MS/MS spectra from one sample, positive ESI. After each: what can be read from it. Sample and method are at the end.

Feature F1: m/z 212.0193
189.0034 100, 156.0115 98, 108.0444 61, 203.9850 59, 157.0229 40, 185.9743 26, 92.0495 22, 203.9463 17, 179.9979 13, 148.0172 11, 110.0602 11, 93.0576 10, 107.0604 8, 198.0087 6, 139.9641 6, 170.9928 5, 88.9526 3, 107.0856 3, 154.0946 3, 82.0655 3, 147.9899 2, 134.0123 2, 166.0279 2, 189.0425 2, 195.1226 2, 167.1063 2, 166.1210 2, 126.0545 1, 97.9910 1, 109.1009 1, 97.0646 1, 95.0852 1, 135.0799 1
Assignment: Likely iron adduct ion: FeC8H14NS+. (p = 0.65). Eluted at 8.1 min.

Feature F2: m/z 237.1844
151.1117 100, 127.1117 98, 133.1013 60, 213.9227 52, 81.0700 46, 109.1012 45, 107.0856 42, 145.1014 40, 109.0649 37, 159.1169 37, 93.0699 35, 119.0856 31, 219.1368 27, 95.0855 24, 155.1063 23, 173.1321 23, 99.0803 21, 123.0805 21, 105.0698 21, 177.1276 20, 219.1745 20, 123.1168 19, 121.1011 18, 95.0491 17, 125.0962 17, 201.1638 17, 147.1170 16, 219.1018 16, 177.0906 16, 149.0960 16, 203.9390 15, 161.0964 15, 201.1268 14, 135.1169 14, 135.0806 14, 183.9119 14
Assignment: Ion C15H25O2+, likely [M+H]+ of C15H24O2; structure open. (p = 0.79). Eluted at 8.0 min.

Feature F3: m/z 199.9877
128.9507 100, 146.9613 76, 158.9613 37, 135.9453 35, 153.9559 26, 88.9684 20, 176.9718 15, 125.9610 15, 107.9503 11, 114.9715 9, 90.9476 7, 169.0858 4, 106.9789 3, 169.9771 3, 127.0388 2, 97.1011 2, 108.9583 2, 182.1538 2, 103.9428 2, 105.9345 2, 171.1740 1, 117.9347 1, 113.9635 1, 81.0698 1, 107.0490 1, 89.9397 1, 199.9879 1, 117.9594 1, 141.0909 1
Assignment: Likely inorganic or metal-containing ion. (p = 0.80). Eluted at 8.0 min.

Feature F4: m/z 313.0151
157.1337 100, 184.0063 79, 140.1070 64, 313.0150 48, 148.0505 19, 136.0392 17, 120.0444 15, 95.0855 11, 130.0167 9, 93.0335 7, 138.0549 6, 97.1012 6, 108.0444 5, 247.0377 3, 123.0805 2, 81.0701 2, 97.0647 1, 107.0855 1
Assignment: Ion formula probably C11H10ClN4O3S+. Eluted at 7.9 min.

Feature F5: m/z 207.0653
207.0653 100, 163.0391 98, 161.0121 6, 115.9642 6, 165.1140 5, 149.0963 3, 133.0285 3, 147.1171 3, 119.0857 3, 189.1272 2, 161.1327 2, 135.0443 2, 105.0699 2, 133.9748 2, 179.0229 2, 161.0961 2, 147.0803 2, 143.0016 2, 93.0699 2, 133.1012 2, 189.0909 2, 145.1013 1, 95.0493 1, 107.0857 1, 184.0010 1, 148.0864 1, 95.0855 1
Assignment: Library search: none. Candidate ion formulas, none certain: C11H11O4+ (46% of fragment height). Eluted at 8.0 min.

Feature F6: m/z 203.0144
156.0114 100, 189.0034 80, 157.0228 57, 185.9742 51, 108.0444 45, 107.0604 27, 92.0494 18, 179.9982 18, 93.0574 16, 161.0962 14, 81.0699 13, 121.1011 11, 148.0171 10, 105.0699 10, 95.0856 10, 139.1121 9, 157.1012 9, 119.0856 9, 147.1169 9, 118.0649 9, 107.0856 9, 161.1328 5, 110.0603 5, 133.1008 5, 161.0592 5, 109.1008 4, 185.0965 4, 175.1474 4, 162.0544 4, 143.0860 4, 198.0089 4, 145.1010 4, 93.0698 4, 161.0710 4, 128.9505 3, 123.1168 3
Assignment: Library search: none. No formula scored well. Eluted at 8.1 min.

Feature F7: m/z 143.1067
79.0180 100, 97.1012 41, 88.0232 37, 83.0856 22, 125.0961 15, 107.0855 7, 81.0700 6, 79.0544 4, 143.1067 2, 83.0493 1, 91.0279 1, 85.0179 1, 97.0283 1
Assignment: Ion C8H15O2+, likely [M+H]+ of C8H14O2; structure open. Much of the strong signal is not assigned to this ion. Eluted at 8.0 min.

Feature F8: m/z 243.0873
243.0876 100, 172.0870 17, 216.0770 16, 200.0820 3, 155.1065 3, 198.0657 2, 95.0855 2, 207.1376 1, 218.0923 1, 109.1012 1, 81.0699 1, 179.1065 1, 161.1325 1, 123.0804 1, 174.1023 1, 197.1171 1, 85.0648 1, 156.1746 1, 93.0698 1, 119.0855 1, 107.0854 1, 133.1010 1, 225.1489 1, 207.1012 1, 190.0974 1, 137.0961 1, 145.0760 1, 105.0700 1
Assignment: Likely lumichrome, Cc1cc2nc3[nH]c(=O)[nH]c(=O)c3nc2cc1C or a close isomer (C12H10N4O2, [M+H]+). (p = 0.87). Eluted at 8.0 min.

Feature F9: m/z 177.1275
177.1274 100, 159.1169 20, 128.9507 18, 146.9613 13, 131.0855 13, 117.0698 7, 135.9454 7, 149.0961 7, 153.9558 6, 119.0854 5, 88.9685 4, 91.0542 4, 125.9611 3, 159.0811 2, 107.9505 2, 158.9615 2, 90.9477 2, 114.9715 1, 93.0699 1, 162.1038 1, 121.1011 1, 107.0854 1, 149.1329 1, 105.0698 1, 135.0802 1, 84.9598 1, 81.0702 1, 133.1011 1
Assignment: Composition C12H17O+; not identified further. Eluted at 8.0 min.

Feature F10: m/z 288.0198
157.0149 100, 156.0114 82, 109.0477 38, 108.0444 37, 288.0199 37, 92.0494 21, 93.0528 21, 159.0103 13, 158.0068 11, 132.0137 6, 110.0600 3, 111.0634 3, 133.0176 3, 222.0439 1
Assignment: Composition C10H11ClN3O3S+; not identified further. (p = 0.92). Eluted at 8.1 min.

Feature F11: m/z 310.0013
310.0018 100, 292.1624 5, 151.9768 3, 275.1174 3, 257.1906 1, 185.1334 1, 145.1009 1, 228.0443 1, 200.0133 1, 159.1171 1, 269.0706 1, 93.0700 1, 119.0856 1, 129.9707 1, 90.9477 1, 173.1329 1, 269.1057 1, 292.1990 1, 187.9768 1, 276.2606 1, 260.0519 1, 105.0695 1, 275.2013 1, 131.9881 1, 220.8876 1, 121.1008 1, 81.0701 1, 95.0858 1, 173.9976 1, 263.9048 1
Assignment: Ion formula probably C10H10ClN3NaO3S+. Another ion of the same compound would help confirm this. Eluted at 8.1 min.

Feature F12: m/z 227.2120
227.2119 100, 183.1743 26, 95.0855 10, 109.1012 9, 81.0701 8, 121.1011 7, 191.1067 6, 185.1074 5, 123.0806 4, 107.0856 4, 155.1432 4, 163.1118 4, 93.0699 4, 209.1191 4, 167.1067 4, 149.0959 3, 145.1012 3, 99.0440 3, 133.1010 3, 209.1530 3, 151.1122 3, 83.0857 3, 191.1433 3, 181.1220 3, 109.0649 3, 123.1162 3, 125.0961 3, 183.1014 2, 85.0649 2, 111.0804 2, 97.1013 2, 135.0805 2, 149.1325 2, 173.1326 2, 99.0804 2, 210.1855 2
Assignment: Ion formula probably C13H27N2O+. (p = 0.60). Eluted at 8.0 min.

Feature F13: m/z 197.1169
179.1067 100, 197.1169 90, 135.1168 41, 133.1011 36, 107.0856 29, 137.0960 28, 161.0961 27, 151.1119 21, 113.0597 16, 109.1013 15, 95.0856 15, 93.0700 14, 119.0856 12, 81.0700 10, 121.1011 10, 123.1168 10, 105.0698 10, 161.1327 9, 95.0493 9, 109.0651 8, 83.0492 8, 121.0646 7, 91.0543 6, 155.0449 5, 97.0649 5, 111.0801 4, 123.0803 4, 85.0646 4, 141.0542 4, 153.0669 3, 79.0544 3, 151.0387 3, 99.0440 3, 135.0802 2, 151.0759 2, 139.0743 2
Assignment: Likely Loliolide, CC1(C)CC(O)CC2(C)OC(=O)C=C12 (C11H16O3, [M+H]+). Likely class: Benzofurans. (p = 0.83). Eluted at 7.9 min.
Ranked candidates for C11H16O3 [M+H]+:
  0.83 Loliolide, CC1(C)CC(O)CC2(C)OC(=O)C=C12
  0.17 not listed

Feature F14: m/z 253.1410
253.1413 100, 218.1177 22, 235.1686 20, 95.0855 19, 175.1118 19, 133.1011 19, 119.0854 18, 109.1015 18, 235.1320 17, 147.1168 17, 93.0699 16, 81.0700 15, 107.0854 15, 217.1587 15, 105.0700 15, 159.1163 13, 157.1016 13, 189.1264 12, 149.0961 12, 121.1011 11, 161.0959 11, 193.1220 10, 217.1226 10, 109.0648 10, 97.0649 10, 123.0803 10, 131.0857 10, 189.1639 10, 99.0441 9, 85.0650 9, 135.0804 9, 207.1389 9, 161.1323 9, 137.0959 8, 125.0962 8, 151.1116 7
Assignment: Ion formula probably C12H22NaO4+. Another ion of the same compound would help confirm this. (p = 0.52). Eluted at 8.0 min.

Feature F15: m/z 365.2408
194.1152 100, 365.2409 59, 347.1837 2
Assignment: Ion formula probably C18H34N2NaO4+. (p = 0.72). Eluted at 7.9 min.

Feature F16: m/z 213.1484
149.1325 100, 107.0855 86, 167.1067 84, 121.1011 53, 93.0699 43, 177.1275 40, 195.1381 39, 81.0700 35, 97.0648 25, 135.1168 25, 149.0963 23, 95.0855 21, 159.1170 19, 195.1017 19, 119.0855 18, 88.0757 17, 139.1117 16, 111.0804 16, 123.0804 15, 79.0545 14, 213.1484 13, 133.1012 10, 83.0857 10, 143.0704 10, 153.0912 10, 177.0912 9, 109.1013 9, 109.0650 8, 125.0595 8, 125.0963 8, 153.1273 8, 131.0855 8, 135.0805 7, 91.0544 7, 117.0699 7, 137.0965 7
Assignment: Ion C12H21O3+, likely [M+H]+ of C12H20O3; structure open. (p = 0.82). Eluted at 8.0 min.
